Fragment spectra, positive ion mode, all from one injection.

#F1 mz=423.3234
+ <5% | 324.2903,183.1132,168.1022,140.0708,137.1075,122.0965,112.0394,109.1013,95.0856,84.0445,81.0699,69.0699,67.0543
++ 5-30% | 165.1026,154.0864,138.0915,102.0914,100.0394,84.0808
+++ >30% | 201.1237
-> Formula candidates: C24H43N2O4+, score 0.52. If right, neutral C24H42N2O4, [M+H]+. Assuming C24H43N2O4+: peaks explained: 324.2903 C20H38NO2+, 201.1237 C9H17N2O3+, 165.1026 C9H13N2O+, 154.0864 C8H12NO2+, 138.0915 C8H12NO+, 137.1075 C8H13N2+, 102.0914 C5H12NO+, 100.0394 C4H6NO2+, 84.0808 C5H10N+, 69.0699 C5H9+. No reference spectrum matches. Retention time: 7.5 min.

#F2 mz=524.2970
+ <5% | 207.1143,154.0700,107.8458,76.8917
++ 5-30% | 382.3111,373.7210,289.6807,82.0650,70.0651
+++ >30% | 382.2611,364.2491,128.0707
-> Small ions: 128.0707 C6H10NO2+, 82.0650 C5H8N+, 70.0651 C4H8N+. Formula: undetermined. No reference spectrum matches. Retention time: 7.4 min.

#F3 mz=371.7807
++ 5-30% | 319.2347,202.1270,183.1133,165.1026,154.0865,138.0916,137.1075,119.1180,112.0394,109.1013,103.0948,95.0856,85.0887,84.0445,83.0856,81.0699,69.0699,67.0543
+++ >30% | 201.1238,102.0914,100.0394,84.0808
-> Small ions: 165.1026 C9H13N2O+, 154.0865 C8H12NO2+, 138.0916 C8H12NO+, 137.1075 C8H13N2+, 119.1180 C5H15N2O+, 112.0394 C5H6NO2+, 109.1013 C8H13+, 102.0914 C5H12NO+, 100.0394 C4H6NO2+, 95.0856 C7H11+, 84.0808 C5H10N+, 84.0445 C4H6NO+, 83.0856 C6H11+, 81.0699 C6H9+, 69.0699 C5H9+, 67.0543 C5H7+. Formula: undetermined. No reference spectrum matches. Retention time: 7.4 min.

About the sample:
Organism: Streptomyces coelicolor
MS platform: Orbitrap ID-X
Study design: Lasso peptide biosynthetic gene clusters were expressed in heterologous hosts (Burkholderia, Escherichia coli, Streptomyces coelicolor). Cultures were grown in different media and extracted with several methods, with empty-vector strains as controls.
This injection: extract: butanol; method: Orbitrap ID-X LC-MS/MS
Project: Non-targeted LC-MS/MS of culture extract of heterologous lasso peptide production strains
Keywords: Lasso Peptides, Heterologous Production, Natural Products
